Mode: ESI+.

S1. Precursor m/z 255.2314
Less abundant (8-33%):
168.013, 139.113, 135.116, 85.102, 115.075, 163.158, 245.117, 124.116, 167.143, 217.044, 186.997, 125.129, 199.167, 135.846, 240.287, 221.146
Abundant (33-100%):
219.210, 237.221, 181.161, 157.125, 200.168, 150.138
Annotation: Likely formula C16H30O2 ([M+H]+, ion C16H31O2+). Much of the strong signal is not assigned to this ion. Retention 3.7 min.

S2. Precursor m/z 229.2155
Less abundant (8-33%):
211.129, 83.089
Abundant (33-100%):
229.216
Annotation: Tentative composition C14H29O2+. This scan alone may not settle the call. Retention 2.7 min.

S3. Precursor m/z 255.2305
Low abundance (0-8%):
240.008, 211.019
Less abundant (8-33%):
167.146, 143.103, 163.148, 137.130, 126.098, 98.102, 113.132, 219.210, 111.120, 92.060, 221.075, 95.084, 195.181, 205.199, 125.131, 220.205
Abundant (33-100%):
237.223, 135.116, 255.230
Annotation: Likely formula C16H30O2 ([M+H]+, ion C16H31O2+). Retention 2.6 min.

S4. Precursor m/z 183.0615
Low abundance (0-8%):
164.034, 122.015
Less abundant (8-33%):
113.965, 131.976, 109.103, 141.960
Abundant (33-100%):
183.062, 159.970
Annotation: Likely inorganic or metal-containing ion. This scan alone may not settle the call. Retention 2.7 min.

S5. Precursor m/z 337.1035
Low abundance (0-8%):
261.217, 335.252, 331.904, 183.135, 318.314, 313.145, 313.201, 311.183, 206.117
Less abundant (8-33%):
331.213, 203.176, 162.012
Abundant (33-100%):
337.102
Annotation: Tentative composition C18H18NaO5+. Another ion of the same compound would help confirm this. Retention 3.2 min.

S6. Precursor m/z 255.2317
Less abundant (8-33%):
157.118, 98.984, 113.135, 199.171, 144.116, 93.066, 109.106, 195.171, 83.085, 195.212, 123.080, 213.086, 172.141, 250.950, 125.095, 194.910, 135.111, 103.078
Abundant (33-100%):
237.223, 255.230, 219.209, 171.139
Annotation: A weak lead: FA 16:1, C16H30O2, [M+H]+. Retention 3.0 min.

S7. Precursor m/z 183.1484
Low abundance (0-8%):
161.096, 157.140, 97.970, 180.015
Less abundant (8-33%):
159.966
Abundant (33-100%):
183.149 [C10H19N2O+ precursor], 156.139 [C9H18NO+ (HCN lost)]
Annotation: Likely formula C10H18N2O ([M+H]+, ion C10H19N2O+). This scan alone may not settle the call. Retention 3.3 min.

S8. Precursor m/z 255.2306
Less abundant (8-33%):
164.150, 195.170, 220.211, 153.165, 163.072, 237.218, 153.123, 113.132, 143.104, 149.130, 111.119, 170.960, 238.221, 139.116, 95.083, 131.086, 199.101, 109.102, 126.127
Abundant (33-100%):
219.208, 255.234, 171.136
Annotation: Likely formula C16H30O2 ([M+H]+, ion C16H31O2+). Retention 3.4 min.

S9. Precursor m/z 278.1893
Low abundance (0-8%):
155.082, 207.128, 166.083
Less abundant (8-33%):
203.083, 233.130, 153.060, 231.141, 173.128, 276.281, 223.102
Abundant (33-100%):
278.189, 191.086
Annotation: Tentative composition C20H24N+. Retention 4.2 min.

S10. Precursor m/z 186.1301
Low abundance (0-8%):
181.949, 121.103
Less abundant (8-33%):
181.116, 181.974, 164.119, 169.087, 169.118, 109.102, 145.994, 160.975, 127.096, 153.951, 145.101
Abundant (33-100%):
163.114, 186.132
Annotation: Low-mass fragments fit 109.102 C8H13+. Retention 3.9 min.

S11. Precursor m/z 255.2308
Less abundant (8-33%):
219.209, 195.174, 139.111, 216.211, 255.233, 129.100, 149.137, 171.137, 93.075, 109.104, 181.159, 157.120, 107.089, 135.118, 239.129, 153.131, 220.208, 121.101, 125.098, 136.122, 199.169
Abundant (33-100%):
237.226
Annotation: Likely formula C16H30O2 ([M+H]+, ion C16H31O2+). Much of the strong signal is not assigned to this ion. Retention 3.9 min.

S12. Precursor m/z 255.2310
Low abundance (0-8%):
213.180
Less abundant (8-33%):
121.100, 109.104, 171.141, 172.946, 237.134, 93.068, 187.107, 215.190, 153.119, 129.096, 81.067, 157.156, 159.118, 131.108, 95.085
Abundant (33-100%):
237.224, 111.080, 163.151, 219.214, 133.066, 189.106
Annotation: Likely formula C16H30O2 ([M+H]+, ion C16H31O2+). Much of the strong signal is not assigned to this ion. Retention 2.7 min.

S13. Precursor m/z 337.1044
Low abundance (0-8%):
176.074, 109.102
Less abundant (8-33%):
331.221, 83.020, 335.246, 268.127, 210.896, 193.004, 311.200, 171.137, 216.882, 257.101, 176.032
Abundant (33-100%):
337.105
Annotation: Composition C18H18NaO5+; not identified further. Another ion of the same compound would help confirm this. Much of the strong signal is not assigned to this ion. Retention 3.7 min.

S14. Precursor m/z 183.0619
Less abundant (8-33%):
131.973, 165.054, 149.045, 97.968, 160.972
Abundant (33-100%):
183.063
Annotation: Likely inorganic or metal-containing ion. This scan alone may not settle the call. Retention 2.7 min.

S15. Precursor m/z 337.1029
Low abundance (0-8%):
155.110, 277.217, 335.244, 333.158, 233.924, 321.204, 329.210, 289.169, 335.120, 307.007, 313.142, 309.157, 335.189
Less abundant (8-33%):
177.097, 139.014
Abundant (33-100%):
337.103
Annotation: Composition C18H18NaO5+; not identified further. Another ion of the same compound would help confirm this. Retention 3.1 min.

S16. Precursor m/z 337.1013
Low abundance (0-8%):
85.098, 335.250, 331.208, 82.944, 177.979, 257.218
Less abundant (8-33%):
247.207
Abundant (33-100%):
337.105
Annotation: Tentative composition C18H18NaO5+. Another ion of the same compound would help confirm this. Retention 3.8 min.

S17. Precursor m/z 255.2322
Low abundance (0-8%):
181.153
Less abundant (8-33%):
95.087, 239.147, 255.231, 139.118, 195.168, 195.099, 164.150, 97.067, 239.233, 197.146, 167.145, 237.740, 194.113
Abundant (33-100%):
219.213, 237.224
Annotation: Likely formula C16H30O2 ([M+H]+, ion C16H31O2+). Retention 3.9 min.

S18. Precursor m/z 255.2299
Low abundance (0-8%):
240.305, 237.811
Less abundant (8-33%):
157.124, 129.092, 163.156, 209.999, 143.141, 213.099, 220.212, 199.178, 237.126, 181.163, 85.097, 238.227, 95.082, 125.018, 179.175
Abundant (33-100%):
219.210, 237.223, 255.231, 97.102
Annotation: Tentative composition C16H31O2+. Retention 4.0 min.

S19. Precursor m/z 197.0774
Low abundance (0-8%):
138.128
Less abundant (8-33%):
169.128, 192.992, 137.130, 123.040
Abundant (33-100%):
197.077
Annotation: Composition C8H14NaO4+; not identified further. This scan alone may not settle the call. Retention 3.6 min.

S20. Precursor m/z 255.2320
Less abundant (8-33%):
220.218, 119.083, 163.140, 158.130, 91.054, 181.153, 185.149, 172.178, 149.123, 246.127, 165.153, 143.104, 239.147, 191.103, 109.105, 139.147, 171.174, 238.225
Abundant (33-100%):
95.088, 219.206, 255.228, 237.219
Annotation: Low-mass fragments fit 139.147 C10H19+. Retention 3.4 min.

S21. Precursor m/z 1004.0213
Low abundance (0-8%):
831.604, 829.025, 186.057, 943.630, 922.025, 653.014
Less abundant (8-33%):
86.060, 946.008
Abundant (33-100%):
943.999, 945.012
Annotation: Losses from the precursor: C2H4O2 to 943.999. Low-mass fragments fit 86.060 C4H8NO+. Retention 3.2 min.

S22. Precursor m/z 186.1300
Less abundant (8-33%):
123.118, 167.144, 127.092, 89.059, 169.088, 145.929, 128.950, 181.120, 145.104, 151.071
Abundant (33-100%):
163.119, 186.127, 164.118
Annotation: Not annotated. Retention 3.6 min.

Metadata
Instrument: maXis
Run type: blank
Title: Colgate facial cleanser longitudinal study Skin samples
Keywords: Facial cleanser, skin, temporal
